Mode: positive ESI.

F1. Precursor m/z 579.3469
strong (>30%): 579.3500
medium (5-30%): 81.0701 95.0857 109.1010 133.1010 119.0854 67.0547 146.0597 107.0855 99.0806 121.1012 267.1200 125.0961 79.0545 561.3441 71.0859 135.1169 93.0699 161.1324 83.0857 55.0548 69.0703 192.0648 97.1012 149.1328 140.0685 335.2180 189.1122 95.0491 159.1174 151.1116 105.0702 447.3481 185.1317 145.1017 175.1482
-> Small ions: 161.1324 C12H17+, 159.1174 C12H15+, 149.1328 C11H17+, 145.1017 C11H13+, 135.1169 C10H15+, 119.0854 C9H11+, 109.1010 C8H13+, 107.0855 C8H11+, 105.0702 C8H9+, 97.1012 C7H13+, 95.0857 C7H11+, 93.0699 C7H9+, 83.0857 C6H11+, 81.0701 C6H9+, 79.0545 C6H7+, 71.0859 C5H11+, 69.0703 C5H9+, 67.0547 C5H7+, 55.0548 C4H7+. Eluted at 295 s.

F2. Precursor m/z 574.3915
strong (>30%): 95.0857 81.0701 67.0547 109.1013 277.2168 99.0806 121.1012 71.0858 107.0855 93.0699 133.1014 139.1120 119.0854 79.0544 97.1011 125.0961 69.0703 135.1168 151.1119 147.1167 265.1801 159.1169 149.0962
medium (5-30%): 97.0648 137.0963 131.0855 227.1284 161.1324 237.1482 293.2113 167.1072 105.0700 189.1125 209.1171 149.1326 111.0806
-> Ranked ion formulas (unconfirmed): C30H56NO9+ (100% of fragment height); C37H52NO4+ (100% of fragment height). Small ions: 161.1324 C12H17+, 159.1169 C12H15+, 149.1326 C11H17+, 147.1167 C11H15+, 135.1168 C10H15+, 131.0855 C10H11+, 119.0854 C9H11+, 109.1013 C8H13+, 107.0855 C8H11+, 105.0700 C8H9+, 97.1011 C7H13+, 95.0857 C7H11+, 93.0699 C7H9+, 81.0701 C6H9+, 79.0544 C6H7+, 71.0858 C5H11+, 69.0703 C5H9+, 67.0547 C5H7+. Eluted at 295 s.

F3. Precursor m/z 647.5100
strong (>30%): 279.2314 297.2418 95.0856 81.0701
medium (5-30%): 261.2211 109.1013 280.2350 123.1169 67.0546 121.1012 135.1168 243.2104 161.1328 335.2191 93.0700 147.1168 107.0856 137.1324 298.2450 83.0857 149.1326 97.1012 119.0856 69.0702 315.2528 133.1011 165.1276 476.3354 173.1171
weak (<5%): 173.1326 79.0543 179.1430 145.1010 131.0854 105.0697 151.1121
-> Ranked ion formulas (unconfirmed): C37H67N4O5+ (92% of fragment height). Small ions: 161.1328 C12H17+, 149.1326 C11H17+, 147.1168 C11H15+, 137.1324 C10H17+, 135.1168 C10H15+, 123.1169 C9H15+, 119.0856 C9H11+, 109.1013 C8H13+, 107.0856 C8H11+, 97.1012 C7H13+, 95.0856 C7H11+, 93.0700 C7H9+, 83.0857 C6H11+, 81.0701 C6H9+, 69.0702 C5H9+, 67.0546 C5H7+. Eluted at 295 s.

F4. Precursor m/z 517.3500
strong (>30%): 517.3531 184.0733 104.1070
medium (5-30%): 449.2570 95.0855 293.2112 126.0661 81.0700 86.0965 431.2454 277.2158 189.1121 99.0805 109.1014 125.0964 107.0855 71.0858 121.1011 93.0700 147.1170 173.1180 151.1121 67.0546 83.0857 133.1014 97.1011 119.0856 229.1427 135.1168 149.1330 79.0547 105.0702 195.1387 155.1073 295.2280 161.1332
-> Small ions: 161.1332 C12H17+, 155.1073 C9H15O2+, 149.1330 C11H17+, 147.1170 C11H15+, 135.1168 C10H15+, 119.0856 C9H11+, 109.1014 C8H13+, 107.0855 C8H11+, 105.0702 C8H9+, 104.1070 C5H14NO+, 97.1011 C7H13+, 95.0855 C7H11+, 93.0700 C7H9+, 86.0965 C5H12N+, 83.0857 C6H11+, 81.0700 C6H9+, 79.0547 C6H7+, 71.0858 C5H11+, 67.0546 C5H7+. Possible markers: 104.1070 (choline). Eluted at 296 s.

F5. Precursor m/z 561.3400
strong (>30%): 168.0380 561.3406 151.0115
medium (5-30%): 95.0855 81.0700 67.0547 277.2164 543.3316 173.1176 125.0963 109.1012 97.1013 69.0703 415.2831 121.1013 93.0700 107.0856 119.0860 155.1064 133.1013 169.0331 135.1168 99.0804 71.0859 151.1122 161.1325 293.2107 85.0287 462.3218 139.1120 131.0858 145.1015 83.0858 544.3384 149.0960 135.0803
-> Ion formula probably C32H49O8+. A better scan would help confirm this. Eluted at 296 s.

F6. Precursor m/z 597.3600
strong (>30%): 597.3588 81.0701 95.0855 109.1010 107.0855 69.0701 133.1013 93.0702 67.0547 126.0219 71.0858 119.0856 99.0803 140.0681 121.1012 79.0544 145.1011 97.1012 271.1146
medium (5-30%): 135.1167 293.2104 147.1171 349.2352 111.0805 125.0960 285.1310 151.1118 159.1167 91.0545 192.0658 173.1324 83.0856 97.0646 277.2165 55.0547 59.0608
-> Small ions: 173.1324 C13H17+, 159.1167 C12H15+, 147.1171 C11H15+, 145.1011 C11H13+, 135.1167 C10H15+, 119.0856 C9H11+, 109.1010 C8H13+, 107.0855 C8H11+, 97.1012 C7H13+, 95.0855 C7H11+, 93.0702 C7H9+, 91.0545 C7H7+, 83.0856 C6H11+, 81.0701 C6H9+, 79.0544 C6H7+, 71.0858 C5H11+, 69.0701 C5H9+, 67.0547 C5H7+, 59.0608 C2H7N2+, 55.0547 C4H7+. Possible markers: 91.0545 (benzyl or tropylium). Eluted at 296 s.

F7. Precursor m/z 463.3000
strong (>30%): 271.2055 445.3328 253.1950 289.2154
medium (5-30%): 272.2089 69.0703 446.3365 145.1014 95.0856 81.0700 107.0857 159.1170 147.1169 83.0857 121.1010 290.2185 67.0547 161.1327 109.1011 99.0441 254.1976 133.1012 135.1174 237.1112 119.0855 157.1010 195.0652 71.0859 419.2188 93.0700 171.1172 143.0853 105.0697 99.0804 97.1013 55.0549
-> Small ions: 171.1172 C13H15+, 161.1327 C12H17+, 159.1170 C12H15+, 157.1010 C12H13+, 147.1169 C11H15+, 145.1014 C11H13+, 143.0853 C11H11+, 135.1174 C10H15+, 119.0855 C9H11+, 109.1011 C8H13+, 107.0857 C8H11+, 105.0697 C8H9+, 97.1013 C7H13+, 95.0856 C7H11+, 93.0700 C7H9+, 83.0857 C6H11+, 81.0700 C6H9+, 71.0859 C5H11+, 69.0703 C5H9+, 67.0547 C5H7+, 55.0549 C4H7+. Eluted at 297 s.

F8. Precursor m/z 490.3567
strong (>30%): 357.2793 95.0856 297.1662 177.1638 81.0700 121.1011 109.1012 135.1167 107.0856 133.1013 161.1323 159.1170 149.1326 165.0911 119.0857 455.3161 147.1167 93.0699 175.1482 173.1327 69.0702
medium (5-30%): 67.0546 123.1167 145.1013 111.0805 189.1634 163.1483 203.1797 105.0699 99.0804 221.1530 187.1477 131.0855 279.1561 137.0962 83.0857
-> Ion formula probably C30H49O5+. What was isolated is the M+1 isotope of that ion. Eluted at 297 s.

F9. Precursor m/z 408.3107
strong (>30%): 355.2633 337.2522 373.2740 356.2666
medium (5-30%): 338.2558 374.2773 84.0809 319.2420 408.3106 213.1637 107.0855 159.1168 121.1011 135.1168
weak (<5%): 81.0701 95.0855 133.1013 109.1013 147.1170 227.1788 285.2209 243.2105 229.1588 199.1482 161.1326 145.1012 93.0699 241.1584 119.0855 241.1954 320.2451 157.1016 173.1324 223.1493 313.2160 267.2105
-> Tentatively 7alpha-hydroxy-3-oxo-5beta-cholan-24-oate, CC(CCC(=O)O)C1CCC2C3C(O)CC4CC(=O)CCC4(C)C3CCC12C or a related isomer (C24H38O4, [M+NH4]+). Eluted at 299 s.
Fragment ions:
  408.3106: C24H42NO4+ precursor
  373.2740: C24H37O3+ (loss of H2O + NH3)
  355.2633: C24H35O2+ (loss of 2 H2O + NH3)
  337.2522: C24H33O+ (loss of H9NO3)
  319.2420: C24H31+ (loss of H11NO4)
  213.1637: C16H21+ (loss of C8H21NO4)
  159.1168: C12H15+
  147.1170: C11H15+
  135.1168: C10H15+
  109.1013: C8H13+
  107.0855: C8H11+
  95.0855: C7H11+
  81.0701: C6H9+
Possible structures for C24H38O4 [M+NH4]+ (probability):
  7alpha-hydroxy-3-oxo-5beta-cholan-24-oate, CC(CCC(=O)O)C1CCC2C3C(O)CC4CC(=O)CCC4(C)C3CCC12C, p=0.41
  12alpha-hydroxy-3-oxo-5beta-cholan-24-oate, CC(CCC(=O)O)C1CCC2C3CCC4CC(=O)CCC4(C)C3CC(O)C12C, p=0.24
  3beta-Hydroxy-11-oxo-5beta-cholan-24-oic Acid, CC(CCC(=O)O)C1CCC2C3CCC4CC(O)CCC4(C)C3C(=O)CC12C, p=0.06
  CC(CCC(=O)O)C1CCC2C3CC(=O)C4CC(O)CCC4(C)C3CCC12C, p=0.05
  none of these, p=0.24

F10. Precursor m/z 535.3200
strong (>30%): 535.3243
medium (5-30%): 297.1659 81.0701 95.0855 279.1575 93.0700 99.0805 121.1012 69.0703 71.0859 109.1012 517.3138 107.0854 261.1463 67.0546 125.0962 83.0857 133.1010 145.1014 135.1169 140.0683 119.0855 161.1327 79.0545 295.1517 105.0697
weak (<5%): 189.1116 277.2150 97.1012 111.0805 227.1282 91.0541 131.0857 147.1168 149.0963 165.0916
-> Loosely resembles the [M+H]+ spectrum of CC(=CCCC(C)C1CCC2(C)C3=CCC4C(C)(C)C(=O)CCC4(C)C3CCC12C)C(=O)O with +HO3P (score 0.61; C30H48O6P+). Small ions: 161.1327 C12H17+, 147.1168 C11H15+, 145.1014 C11H13+, 135.1169 C10H15+, 131.0857 C10H11+, 119.0855 C9H11+, 109.1012 C8H13+, 107.0854 C8H11+, 105.0697 C8H9+, 97.1012 C7H13+, 95.0855 C7H11+, 93.0700 C7H9+, 91.0541 C7H7+, 83.0857 C6H11+, 81.0701 C6H9+, 79.0545 C6H7+, 71.0859 C5H11+, 69.0703 C5H9+, 67.0546 C5H7+. Possible markers: 91.0541 (benzyl or tropylium). Eluted at 299 s.

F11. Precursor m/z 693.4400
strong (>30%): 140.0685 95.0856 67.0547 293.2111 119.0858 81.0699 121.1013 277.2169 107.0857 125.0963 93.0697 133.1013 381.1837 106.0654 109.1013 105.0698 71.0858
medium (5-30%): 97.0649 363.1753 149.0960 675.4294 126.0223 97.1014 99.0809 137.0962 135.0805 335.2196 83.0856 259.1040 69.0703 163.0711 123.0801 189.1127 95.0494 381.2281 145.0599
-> Ranked ion formulas (unconfirmed): C36H61N4O9+ (100% of fragment height). Precursor loses H2O to 675.4294. Small ions: 145.0599 C5H9N2O3+, 119.0858 C9H11+, 109.1013 C8H13+, 107.0857 C8H11+, 106.0654 C7H8N+, 105.0698 C8H9+, 97.1014 C7H13+, 95.0856 C7H11+, 93.0697 C7H9+, 83.0856 C6H11+, 81.0699 C6H9+, 71.0858 C5H11+, 69.0703 C5H9+, 67.0547 C5H7+. Eluted at 300 s.

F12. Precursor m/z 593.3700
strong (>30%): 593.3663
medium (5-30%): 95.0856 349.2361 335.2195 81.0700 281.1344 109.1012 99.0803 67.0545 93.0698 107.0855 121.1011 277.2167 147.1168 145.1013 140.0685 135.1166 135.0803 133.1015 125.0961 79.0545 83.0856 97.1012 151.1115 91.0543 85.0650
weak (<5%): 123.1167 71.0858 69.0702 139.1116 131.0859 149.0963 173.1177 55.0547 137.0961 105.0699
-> Small ions: 147.1168 C11H15+, 145.1013 C11H13+, 135.1166 C10H15+, 131.0859 C10H11+, 123.1167 C9H15+, 109.1012 C8H13+, 107.0855 C8H11+, 105.0699 C8H9+, 97.1012 C7H13+, 95.0856 C7H11+, 93.0698 C7H9+, 91.0543 C7H7+, 83.0856 C6H11+, 81.0700 C6H9+, 79.0545 C6H7+, 71.0858 C5H11+, 69.0702 C5H9+, 67.0545 C5H7+, 55.0547 C4H7+. Possible markers: 91.0543 (benzyl or tropylium). Eluted at 300 s.

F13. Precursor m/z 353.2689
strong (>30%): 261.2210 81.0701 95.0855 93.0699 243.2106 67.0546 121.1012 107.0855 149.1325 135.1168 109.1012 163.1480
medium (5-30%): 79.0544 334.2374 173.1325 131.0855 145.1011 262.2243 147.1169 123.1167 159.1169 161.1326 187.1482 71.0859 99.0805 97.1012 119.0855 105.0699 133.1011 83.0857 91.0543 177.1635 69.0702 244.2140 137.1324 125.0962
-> A weak lead: MG 18:3, C21H36O4, [M+H]+. Eluted at 301 s.
Fragment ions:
  261.2210: C18H29O+ (loss of C3H8O3)
  243.2106: C18H27+ (loss of C3H10O4)
  187.1482: C14H19+ (loss of C7H18O4)
  177.1635: C13H21+ (loss of C8H16O4)
  173.1325: C13H17+ (loss of C8H20O4)
  163.1480: C12H19+ (loss of C9H18O4)
  161.1326: C12H17+ (loss of C9H20O4)
  159.1169: C12H15+ (loss of C9H22O4)
  149.1325: C11H17+
  147.1169: C11H15+
  145.1011: C11H13+
  137.1324: C10H17+
  135.1168: C10H15+
  131.0855: C10H11+
  125.0962: C8H13O+
  123.1167: C9H15+
  119.0855: C9H11+
  109.1012: C8H13+
  107.0855: C8H11+
  105.0699: C8H9+
  99.0805: C6H11O+
  97.1012: C7H13+
  95.0855: C7H11+
  93.0699: C7H9+
  91.0543: C7H7+
  83.0857: C6H11+
  81.0701: C6H9+
  79.0544: C6H7+
  71.0859: C5H11+
  69.0702: C5H9+
  67.0546: C5H7+

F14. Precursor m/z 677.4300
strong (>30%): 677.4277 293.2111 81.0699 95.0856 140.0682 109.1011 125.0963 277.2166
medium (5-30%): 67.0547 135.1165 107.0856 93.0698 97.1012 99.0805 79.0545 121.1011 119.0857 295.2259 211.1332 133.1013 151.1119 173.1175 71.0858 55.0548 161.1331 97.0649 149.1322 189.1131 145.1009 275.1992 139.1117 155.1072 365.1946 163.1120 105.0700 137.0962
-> Small ions: 161.1331 C12H17+, 155.1072 C9H15O2+, 149.1322 C11H17+, 145.1009 C11H13+, 135.1165 C10H15+, 119.0857 C9H11+, 109.1011 C8H13+, 107.0856 C8H11+, 105.0700 C8H9+, 97.1012 C7H13+, 95.0856 C7H11+, 93.0698 C7H9+, 81.0699 C6H9+, 79.0545 C6H7+, 71.0858 C5H11+, 67.0547 C5H7+, 55.0548 C4H7+. Eluted at 301 s.

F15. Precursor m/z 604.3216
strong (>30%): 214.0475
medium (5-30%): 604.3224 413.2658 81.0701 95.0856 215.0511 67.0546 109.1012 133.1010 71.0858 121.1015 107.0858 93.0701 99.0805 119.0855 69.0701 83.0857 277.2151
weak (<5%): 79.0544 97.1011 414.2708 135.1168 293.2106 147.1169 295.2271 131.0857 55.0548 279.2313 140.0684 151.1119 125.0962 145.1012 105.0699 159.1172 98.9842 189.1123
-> Ion C34H47NNaO7+, likely [M+Na]+ of C34H47NO7; structure open. A better scan would help confirm this. Eluted at 302 s.
Fragment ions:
  604.3224: C34H47NNaO7+ precursor
  214.0475: C10H9NNaO3+
  147.1169: C11H15+
  135.1168: C10H15+
  119.0855: C9H11+
  109.1012: C8H13+
  107.0858: C8H11+
  99.0805: C6H11O+
  97.1011: C7H13+
  95.0856: C7H11+
  93.0701: C7H9+
  83.0857: C6H11+
  81.0701: C6H9+
  79.0544: C6H7+
  71.0858: C5H11+
  69.0701: C5H9+
  67.0546: C5H7+
Possible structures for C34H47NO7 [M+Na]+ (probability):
  CC(CCC(=O)O)C1CCC2C3C(O)CC4CC(OC(=O)CC5C(=O)Nc6ccccc65)CCC4(C)C3CC(O)C12C (in silico), p=0.14
  none of these, p=0.86

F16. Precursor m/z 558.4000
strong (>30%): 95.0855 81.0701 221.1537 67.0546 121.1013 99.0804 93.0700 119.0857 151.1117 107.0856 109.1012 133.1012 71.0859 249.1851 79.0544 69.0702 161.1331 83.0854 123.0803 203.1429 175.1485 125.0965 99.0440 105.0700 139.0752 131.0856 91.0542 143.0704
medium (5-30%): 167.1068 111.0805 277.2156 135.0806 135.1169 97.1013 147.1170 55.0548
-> Ion formula probably C30H56NO8+. This spectrum alone may not be enough to confirm it. Eluted at 302 s.
Fragment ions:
  277.2156: C18H29O2+
  249.1851: C16H25O2+
  221.1537: C14H21O2+
  203.1429: C14H19O+
  175.1485: C13H19+
  167.1068: C10H15O2+
  161.1331: C12H17+
  151.1117: C10H15O+
  147.1170: C11H15+
  143.0704: C7H11O3+
  139.0752: C8H11O2+
  135.1169: C10H15+
  135.0806: C9H11O+
  131.0856: C10H11+
  125.0965: C8H13O+
  123.0803: C8H11O+
  119.0857: C9H11+
  111.0805: C7H11O+
  109.1012: C8H13+
  107.0856: C8H11+
  105.0700: C8H9+
  99.0804: C6H11O+
  99.0440: C5H7O2+
  97.1013: C7H13+
  95.0855: C7H11+
  93.0700: C7H9+
  91.0542: C7H7+
  83.0854: C6H11+
  81.0701: C6H9+
  79.0544: C6H7+
  71.0859: C5H11+
  69.0702: C5H9+
  67.0546: C5H7+
  55.0548: C4H7+

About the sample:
Sample origin: Mus musculus
Acquired on: Q Exactive
Preparation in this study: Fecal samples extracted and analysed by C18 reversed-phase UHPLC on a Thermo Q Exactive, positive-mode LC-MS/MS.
Run details: medium: regular chow diet; strain: C57BL/6N; latitude and longitude as deposited: 42.06 N, 87.67 W; method: C18 RP UHPLC, Q Exactive, positive mode; time: before sleep disruption; material: feces; treatment: control (no sleep disruption)
Project: ONR MouseStudy
